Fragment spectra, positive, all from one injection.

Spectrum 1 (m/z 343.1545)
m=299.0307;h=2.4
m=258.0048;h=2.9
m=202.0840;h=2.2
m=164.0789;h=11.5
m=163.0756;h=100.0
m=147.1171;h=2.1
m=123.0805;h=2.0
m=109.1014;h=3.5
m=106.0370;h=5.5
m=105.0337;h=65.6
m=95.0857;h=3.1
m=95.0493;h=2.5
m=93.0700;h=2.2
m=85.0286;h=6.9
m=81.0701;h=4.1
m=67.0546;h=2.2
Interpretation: [M+H]+ of C20H22O5; best candidate, uncertain: Di(propylene glycol) dibenzoate, CC(COCC(C)OC(=O)c1ccccc1)OC(=O)c1ccccc1. Likely class: Benzene and substituted derivatives. It comes off at 4.2 min.
Annotated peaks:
- m/z 81.0701 C6H9+
- m/z 85.0286 C4H5O2+
- m/z 105.0337 C7H5O+
- m/z 163.0756 C10H11O2+
Possible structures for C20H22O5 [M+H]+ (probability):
- Di(propylene glycol) dibenzoate, CC(COCC(C)OC(=O)c1ccccc1)OC(=O)c1ccccc1: 0.59
- 2-(2-benzoyloxypropoxy)propyl benzoate, CC(COC(=O)c1ccccc1)OCC(C)OC(=O)c1ccccc1: 0.11
- 3-(3-benzoyloxypropoxy)propyl benzoate, O=C(OCCCOCCCOC(=O)c1ccccc1)c1ccccc1: 0.10
- 2-(1-benzoyloxypropan-2-yloxy)propyl benzoate, CC(COC(=O)c1ccccc1)OC(C)COC(=O)c1ccccc1: 0.09
- not listed: 0.11

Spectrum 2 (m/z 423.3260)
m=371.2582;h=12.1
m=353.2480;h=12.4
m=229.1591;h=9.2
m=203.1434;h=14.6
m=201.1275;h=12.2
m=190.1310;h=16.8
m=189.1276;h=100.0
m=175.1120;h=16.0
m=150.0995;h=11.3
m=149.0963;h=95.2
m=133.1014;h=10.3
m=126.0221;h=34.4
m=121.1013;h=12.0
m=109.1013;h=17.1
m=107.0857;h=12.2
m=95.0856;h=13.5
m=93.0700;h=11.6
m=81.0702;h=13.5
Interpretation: Ion formula probably C29H43O2+. It comes off at 4.2 min.
Annotated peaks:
- m/z 81.0702 C6H9+
- m/z 93.0700 C7H9+
- m/z 95.0856 C7H11+
- m/z 107.0857 C8H11+
- m/z 109.1013 C8H13+
- m/z 133.1014 C10H13+
- m/z 149.0963 C10H13O+
- m/z 175.1120 C12H15O+
- m/z 189.1276 C13H17O+
- m/z 201.1275 C14H17O+
- m/z 203.1434 C14H19O+
- m/z 229.1591 C16H21O+
- m/z 353.2480 C24H33O2+ (C5H10 lost)

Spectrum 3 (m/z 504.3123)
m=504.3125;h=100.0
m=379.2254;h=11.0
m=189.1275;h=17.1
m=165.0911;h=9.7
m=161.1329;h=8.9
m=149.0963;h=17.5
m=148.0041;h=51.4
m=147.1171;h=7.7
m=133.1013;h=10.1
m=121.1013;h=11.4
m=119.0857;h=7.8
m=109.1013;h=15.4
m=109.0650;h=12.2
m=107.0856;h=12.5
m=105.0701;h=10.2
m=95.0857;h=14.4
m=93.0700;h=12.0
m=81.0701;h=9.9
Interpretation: [M+Na]+ of C27H47NO4S; a weak lead is CSCCNC(=O)CCC(C)C1CCC2C3C(O)CC4CC(O)CCC4(C)C3CC(O)C12C or something close to it. Likely class: Steroids and steroid derivatives. Another ion of the same compound would help confirm this. It comes off at 4.3 min.
Annotated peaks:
- m/z 81.0701 C6H9+
- m/z 93.0700 C7H9+
- m/z 95.0857 C7H11+
- m/z 105.0701 C8H9+
- m/z 107.0856 C8H11+
- m/z 109.0650 C7H9O+
- m/z 109.1013 C8H13+
- m/z 119.0857 C9H11+
- m/z 133.1013 C10H13+
- m/z 147.1171 C11H15+
- m/z 149.0963 C10H13O+
- m/z 161.1329 C12H17+
- m/z 165.0911 C10H13O2+
- m/z 189.1275 C13H17O+
- m/z 504.3125 precursor

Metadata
Source: Mus musculus
Mass spectrometer: Q Exactive
Method: C18 positive mode DDA Q Exactive
Material: feces
Title: Maternal Infant Mouse Antibiotics
